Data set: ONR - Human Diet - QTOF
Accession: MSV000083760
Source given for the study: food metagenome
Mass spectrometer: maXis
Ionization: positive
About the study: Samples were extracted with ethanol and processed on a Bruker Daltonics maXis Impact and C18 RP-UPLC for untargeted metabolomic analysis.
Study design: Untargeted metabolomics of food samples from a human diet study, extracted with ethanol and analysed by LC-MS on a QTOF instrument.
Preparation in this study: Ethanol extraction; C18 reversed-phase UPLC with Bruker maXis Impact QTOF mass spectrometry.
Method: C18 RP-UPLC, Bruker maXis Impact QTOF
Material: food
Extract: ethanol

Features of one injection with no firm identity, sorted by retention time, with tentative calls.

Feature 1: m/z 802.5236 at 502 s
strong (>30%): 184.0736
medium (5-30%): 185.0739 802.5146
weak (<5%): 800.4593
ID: Likely formula C42H76NO11P ([M+H]+, ion C42H77NO11P+). Estimated probability 0.72.
Annotated peaks: 802.5146 C42H77NO11P+ precursor; 184.0736 C5H15NO4P+

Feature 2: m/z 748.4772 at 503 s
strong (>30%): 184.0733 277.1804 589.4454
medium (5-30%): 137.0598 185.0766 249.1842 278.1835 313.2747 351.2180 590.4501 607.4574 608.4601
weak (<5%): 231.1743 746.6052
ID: Ion formula probably C38H71NO11P+. Estimated probability 0.59.
Annotated peaks: 607.4574 C36H63O7+; 589.4454 C36H61O6+; 277.1804 C17H25O3+; 249.1842 C16H25O2+; 231.1743 C16H23O+; 184.0733 C5H15NO4P+; 137.0598 C8H9O2+

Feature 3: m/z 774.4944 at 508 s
strong (>30%): 184.0732
medium (5-30%): 185.0764 277.1803 615.4616 633.4701 772.6232
weak (<5%): 249.1864 278.1836 335.2571 339.2911 351.2185 611.4686 616.4658 634.4803
ID: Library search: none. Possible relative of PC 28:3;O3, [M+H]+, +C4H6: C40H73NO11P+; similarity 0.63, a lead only. No confident formula.

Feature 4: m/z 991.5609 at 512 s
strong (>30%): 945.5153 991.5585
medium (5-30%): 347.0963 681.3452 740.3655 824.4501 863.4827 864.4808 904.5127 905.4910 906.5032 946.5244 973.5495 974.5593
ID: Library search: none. No confident formula. Neutral losses: H2O to 973.5495, C2H6O to 945.5153.

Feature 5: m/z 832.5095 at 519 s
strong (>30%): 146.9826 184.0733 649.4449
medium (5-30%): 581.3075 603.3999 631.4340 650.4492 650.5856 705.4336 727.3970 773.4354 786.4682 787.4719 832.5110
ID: Ion formula probably C44H76NNaO10P+. Estimated probability 0.52.
Annotated peaks: 832.5110 C44H76NNaO10P+ precursor; 786.4682 C42H70NNaO9P+; 773.4354 C41H67NaO10P+

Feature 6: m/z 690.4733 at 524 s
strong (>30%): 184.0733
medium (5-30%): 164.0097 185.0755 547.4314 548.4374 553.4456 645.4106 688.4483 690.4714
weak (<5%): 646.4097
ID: Ion formula probably C36H69NO9P+. A better scan would help confirm this. Estimated probability 0.50.
Annotated peaks: 690.4714 C36H69NO9P+ precursor; 645.4106 C34H62O9P+; 553.4456 C33H61O6+; 184.0733 C5H15NO4P+; 164.0097 C4H7NO4P+

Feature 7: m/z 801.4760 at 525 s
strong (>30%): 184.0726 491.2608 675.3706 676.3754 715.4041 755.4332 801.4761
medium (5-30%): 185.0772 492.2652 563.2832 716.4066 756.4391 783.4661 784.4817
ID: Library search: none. No confident formula. Neutral losses: H2O to 783.4661, C2H6O to 755.4332.

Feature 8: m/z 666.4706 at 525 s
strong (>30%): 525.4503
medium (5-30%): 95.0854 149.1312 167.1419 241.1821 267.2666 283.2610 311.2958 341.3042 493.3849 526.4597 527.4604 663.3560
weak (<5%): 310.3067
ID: Ion formula probably C34H69NO9P+. Likely class: Glycerophospholipids. Estimated probability 0.85.
Annotated peaks: 525.4503 C32H61O5+; 341.3042 C21H41O3+; 167.1419 C11H19O+; 95.0854 C7H11+
